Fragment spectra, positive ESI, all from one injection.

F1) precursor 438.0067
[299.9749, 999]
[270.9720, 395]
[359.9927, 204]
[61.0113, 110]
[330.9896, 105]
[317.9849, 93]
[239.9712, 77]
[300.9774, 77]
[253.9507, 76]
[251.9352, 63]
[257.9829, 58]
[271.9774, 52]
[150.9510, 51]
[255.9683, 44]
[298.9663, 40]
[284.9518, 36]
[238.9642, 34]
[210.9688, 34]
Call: Likely inorganic or metal-containing ion. Elutes at 55 s.

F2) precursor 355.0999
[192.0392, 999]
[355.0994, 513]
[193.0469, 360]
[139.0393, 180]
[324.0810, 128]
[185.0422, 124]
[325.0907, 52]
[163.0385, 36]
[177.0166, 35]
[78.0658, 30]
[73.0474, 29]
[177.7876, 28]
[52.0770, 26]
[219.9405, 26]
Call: By mass alone: 139.0393 C7H7O3+. Elutes at 56 s.

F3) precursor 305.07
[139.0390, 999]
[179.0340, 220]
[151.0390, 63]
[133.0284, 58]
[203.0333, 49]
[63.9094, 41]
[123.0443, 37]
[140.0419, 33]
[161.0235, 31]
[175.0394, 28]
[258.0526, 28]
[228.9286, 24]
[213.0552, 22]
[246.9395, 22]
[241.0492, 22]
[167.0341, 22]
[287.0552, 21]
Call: By mass alone: 139.0390 C7H7O3+. Elutes at 56 s.

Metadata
Organism or sample type: Euphorbiaceae
Instrument: Q-Exactive Plus
Preparation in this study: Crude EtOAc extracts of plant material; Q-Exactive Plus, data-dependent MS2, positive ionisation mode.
Material: plant crude extract
Method: Q-Exactive Plus, ddMS2, positive mode
Extract: ethyl acetate
Setting: New Caledonia
Project: New Caledonian Euphorbiaceae part1
